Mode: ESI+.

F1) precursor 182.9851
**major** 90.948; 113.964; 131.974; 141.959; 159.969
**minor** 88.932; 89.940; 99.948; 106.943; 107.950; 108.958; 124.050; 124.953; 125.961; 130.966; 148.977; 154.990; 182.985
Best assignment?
Likely iron adduct ion: FeC5H7N2O2+. Eluted at 5.2 min.

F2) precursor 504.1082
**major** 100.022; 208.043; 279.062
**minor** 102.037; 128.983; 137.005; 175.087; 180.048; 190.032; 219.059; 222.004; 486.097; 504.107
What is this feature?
C23H26N3O4S3+; most likely C23H25N3O4S3 as [M+H]+. No structure assigned. Eluted at 5.2 min.
Fragment ions: 100.022: C4H6NS+; 137.005: C7H5OS+; 180.048: C9H10NOS+; 190.032: C10H8NOS+; 208.043: C10H10NO2S+; 219.059: C11H11N2OS+; 279.062: C13H15N2OS2+; 504.107: C23H26N3O4S3+ precursor

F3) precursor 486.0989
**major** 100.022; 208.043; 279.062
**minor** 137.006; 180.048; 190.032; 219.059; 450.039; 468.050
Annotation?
Ion formula probably C23H24N3O3S3+. Eluted at 5.2 min.
Fragment ions: 100.022: C4H6NS+; 137.006: C7H5OS+; 180.048: C9H10NOS+; 190.032: C10H8NOS+; 208.043: C10H10NO2S+; 219.059: C11H11N2OS+; 279.062: C13H15N2OS2+

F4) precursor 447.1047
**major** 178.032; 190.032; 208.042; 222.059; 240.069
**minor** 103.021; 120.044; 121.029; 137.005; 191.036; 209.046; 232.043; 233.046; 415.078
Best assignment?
C21H23N2O5S2+; most likely C21H22N2O5S2 as [M+H]+. No structure assigned. This scan alone may not settle the call. Eluted at 5.2 min.
Fragment ions: 103.021: C4H7OS+; 120.044: C7H6NO+; 121.029: C7H5O2+; 137.005: C7H5OS+; 178.032: C9H8NOS+; 190.032: C10H8NOS+; 208.042: C10H10NO2S+; 222.059: C11H12NO2S+; 232.043: C12H10NO2S+; 233.046: C13H13S2+; 240.069: C11H14NO3S+; 415.078: C20H19N2O4S2+

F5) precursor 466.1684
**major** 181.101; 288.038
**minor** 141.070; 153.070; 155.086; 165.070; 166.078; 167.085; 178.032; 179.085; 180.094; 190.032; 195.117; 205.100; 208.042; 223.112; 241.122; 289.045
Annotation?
Ion formula probably C26H28NO5S+. This scan alone may not settle the call. Eluted at 5.2 min.
Fragment ions: 141.070: C11H9+; 179.085: C14H11+; 181.101: C14H13+; 195.117: C15H15+; 208.042: C10H10NO2S+; 241.122: C16H17O2+

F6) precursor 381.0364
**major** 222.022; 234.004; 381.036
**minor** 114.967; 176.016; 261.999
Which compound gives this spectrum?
Tentative formulas, best first: C19H13N2O3S2+ (score 0.38, explains 89%); C13H14N2NaO8S+ (score 0.11, explains 87%). Eluted at 5.3 min.

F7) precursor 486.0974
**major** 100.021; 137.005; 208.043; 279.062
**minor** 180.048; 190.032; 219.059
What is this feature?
Ion formula probably C23H24N3O3S3+. Eluted at 5.3 min.
Fragment ions: 100.021: C4H6NS+; 137.005: C7H5OS+; 180.048: C9H10NOS+; 190.032: C10H8NOS+; 208.043: C10H10NO2S+; 279.062: C13H15N2OS2+

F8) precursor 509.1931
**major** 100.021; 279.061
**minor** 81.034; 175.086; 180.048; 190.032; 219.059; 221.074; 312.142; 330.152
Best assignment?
Tentative formulas, best first: C24H33N2O8S+ (score 0.12, explains 100%). Eluted at 5.3 min.

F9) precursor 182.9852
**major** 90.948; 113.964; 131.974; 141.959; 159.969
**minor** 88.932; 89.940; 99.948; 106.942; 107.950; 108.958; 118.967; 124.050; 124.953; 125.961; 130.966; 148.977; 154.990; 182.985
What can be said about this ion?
Reads as inorganic or metal-containing ion. Eluted at 5.3 min.

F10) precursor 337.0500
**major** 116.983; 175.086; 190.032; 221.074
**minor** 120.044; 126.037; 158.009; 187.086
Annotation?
Tentative formulas, best first: C14H13N2O6S+ (score 0.20, explains 97%). Eluted at 5.3 min.

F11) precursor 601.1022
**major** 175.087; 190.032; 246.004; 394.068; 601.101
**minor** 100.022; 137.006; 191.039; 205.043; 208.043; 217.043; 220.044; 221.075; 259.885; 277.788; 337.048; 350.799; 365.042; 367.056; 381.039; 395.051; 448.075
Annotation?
Ion formula probably C30H25N4O4S3+. Eluted at 5.4 min.
Fragment ions: 100.022: C4H6NS+; 137.006: C7H5OS+; 175.087: C10H11N2O+; 190.032: C10H8NOS+; 191.039: C8H7N4S+; 205.043: C10H9N2OS+; 208.043: C10H10NO2S+; 221.075: C11H13N2OS+; 246.004: C12H8NOS2+; 448.075: C26H14N3O3S+; 601.101: C30H25N4O4S3+ precursor

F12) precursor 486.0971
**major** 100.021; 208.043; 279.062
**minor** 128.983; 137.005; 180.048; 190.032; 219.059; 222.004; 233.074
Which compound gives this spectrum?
Ion formula probably C23H24N3O3S3+. Eluted at 5.4 min.
Fragment ions: 100.021: C4H6NS+; 137.005: C7H5OS+; 180.048: C9H10NOS+; 190.032: C10H8NOS+; 208.043: C10H10NO2S+; 279.062: C13H15N2OS2+

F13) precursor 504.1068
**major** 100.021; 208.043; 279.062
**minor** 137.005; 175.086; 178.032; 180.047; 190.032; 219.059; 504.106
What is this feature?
C23H26N3O4S3+; most likely C23H25N3O4S3 as [M+H]+. No structure assigned. Eluted at 5.4 min.
Fragment ions: 100.021: C4H6NS+; 137.005: C7H5OS+; 180.047: C9H10NOS+; 190.032: C10H8NOS+; 208.043: C10H10NO2S+; 279.062: C13H15N2OS2+; 504.106: C23H26N3O4S3+ precursor

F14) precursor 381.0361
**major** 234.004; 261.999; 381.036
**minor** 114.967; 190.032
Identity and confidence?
Ion formula probably C19H13N2O3S2+. Eluted at 5.4 min.
Fragment ions: 114.967: C4H3S2+; 234.004: C11H8NOS2+; 261.999: C12H8NO2S2+; 381.036: C19H13N2O3S2+ precursor

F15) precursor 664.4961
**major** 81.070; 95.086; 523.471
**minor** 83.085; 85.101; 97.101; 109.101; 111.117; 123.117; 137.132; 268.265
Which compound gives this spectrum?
Low-mass fragments fit 137.132 C10H17+, 123.117 C9H15+, 111.117 C8H15+, 109.101 C8H13+, 97.101 C7H13+, 95.086 C7H11+, 85.101 C6H13+, 83.085 C6H11+, 81.070 C6H9+. Tentative formulas, best first: C35H70NO10+ (score 0.18, explains 95%); C42H66NO5+ (score 0.09, explains 95%). Eluted at 5.4 min.

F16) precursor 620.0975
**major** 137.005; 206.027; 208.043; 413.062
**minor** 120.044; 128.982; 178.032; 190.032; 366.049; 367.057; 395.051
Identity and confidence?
Ion formula probably C30H26N3O6S3+. Eluted at 5.5 min.
Fragment ions: 120.044: C7H6NO+; 137.005: C7H5OS+; 190.032: C10H8NOS+; 206.027: C10H8NO2S+; 208.043: C10H10NO2S+

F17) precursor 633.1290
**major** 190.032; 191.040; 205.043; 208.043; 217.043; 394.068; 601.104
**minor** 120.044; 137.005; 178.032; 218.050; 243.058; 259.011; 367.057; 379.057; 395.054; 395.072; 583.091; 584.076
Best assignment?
Ion formula probably C31H29N4O5S3+. Eluted at 5.5 min.
Fragment ions: 137.005: C7H5OS+; 178.032: C9H8NOS+; 190.032: C10H8NOS+; 191.040: C10H9NOS+•; 205.043: C10H9N2OS+; 208.043: C10H10NO2S+; 259.011: C11H7N4S2+; 583.091: C30H23N4O3S3+; 601.104: C30H25N4O4S3+

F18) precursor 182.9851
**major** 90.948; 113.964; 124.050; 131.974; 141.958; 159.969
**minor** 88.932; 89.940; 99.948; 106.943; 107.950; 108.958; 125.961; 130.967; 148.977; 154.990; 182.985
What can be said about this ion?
Reads as inorganic or metal-containing ion. Eluted at 5.5 min.

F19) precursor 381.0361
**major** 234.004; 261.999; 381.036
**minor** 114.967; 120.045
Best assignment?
Ion formula probably C19H13N2O3S2+. Eluted at 5.5 min.
Fragment ions: 114.967: C4H3S2+; 234.004: C11H8NOS2+; 261.999: C12H8NO2S2+; 381.036: C19H13N2O3S2+ precursor

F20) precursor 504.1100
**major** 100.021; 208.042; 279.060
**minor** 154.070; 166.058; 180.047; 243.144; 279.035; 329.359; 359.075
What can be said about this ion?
C23H26N3O4S3+; most likely C23H25N3O4S3 as [M+H]+. No structure assigned. Eluted at 5.5 min.
Fragment ions: 100.021: C4H6NS+; 180.047: C9H10NOS+; 208.042: C10H10NO2S+; 279.060: C16H11N2OS+

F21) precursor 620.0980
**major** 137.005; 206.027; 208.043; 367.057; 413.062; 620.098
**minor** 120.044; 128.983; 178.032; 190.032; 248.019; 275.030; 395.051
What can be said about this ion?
Ion formula probably C30H26N3O6S3+. Eluted at 5.6 min.
Fragment ions: 120.044: C7H6NO+; 137.005: C7H5OS+; 178.032: C9H8NOS+; 190.032: C10H8NOS+; 206.027: C10H8NO2S+; 208.043: C10H10NO2S+; 620.098: C30H26N3O6S3+ precursor

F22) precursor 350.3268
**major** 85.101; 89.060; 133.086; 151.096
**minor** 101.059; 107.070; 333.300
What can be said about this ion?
[M+NH4]+ of C19H40O4; a weak lead is 2-[2-(2-tridecoxyethoxy)ethoxy]ethanol, CCCCCCCCCCCCCOCCOCCOCCO or something close to it. Class: Organooxygen compounds. Eluted at 5.6 min.
Ranked candidates for C19H40O4 [M+NH4]+: 2-[2-(2-tridecoxyethoxy)ethoxy]ethanol, CCCCCCCCCCCCCOCCOCCOCCO: 57%; something else: 43%
Fragment ions: 85.101: C6H13+; 151.096: C6H15O4+; 333.300: C19H41O4+

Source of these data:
Organism or sample type: Pseudomonas
Instrument: Q Exactive
Sample: fraction: 4
Project: Fractions Pseudomonas
MassIVE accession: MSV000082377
